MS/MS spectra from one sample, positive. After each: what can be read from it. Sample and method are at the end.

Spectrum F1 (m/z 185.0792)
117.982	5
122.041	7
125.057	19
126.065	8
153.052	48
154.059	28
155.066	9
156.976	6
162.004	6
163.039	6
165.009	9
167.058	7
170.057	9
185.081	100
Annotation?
Neutral losses: CH4O to 153.052, C2H4O2 to 125.057. Fragments with one fitting formula: 126.065 C5H8N3O+. No confident formula. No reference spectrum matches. Observed at 136 s.

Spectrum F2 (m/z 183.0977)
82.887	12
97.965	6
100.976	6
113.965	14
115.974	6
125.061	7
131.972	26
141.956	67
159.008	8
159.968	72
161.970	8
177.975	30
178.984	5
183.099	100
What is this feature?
Likely inorganic or metal-containing ion. (p = 0.80). Observed at 82 s.

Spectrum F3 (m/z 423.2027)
123.055	10
131.051	11
163.070	21
167.070	100 [C9H11O3+]
168.072	13
179.070	9 [C10H11O3+]
193.085	10 [C11H13O3+]
233.119	12
237.107	8
355.153	13 [C21H23O5+]
387.179	9 [C22H27O6+]
405.156	8
405.197	16
421.189	15
What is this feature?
Tentative composition C22H31O8+. (p = 0.58). Observed at 183 s.
Structure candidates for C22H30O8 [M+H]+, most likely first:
- 5,5'-Dimethoxysecoisolariciresinol, COc1cc(CC(CO)C(CO)Cc2cc(OC)c(O)c(OC)c2)cc(OC)c1O, p=0.29
- other, p=0.71

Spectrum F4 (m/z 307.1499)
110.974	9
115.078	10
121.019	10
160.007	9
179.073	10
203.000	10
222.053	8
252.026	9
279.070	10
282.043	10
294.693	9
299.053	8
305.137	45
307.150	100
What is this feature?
Tentative composition C15H24NaO5+. This ion alone may not settle the call. Observed at 184 s.

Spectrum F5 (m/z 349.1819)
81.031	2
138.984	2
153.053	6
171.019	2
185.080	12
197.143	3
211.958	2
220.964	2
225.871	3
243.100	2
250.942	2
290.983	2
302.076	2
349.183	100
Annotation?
Tentative composition C14H30NaO8+. This ion alone may not settle the call. Observed at 140 s.

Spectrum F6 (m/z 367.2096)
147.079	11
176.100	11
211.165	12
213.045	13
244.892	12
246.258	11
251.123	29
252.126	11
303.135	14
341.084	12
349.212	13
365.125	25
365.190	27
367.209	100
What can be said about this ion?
Tentative composition C20H31O6+. A better scan would help confirm this. Some main peaks are unassigned, so the spectrum may be mixed. Observed at 202 s.

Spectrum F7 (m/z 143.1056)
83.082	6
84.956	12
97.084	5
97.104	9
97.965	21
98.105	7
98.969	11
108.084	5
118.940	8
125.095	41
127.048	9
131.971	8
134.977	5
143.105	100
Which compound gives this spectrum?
Tentative composition C8H15O2+. A better scan would help confirm this. Observed at 85 s.

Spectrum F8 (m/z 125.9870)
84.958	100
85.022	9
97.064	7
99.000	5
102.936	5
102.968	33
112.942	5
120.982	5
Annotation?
Reads as calcium adduct ion (CaC3H4NO2+). (p = 0.65). Observed at 108 s.

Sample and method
Species: Homo sapiens
Mass spectrometer: maXis impact HD
Sample: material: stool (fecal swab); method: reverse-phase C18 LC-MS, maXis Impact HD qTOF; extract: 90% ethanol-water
Dataset: American Gut Phase 1 - Metabolomics
Repository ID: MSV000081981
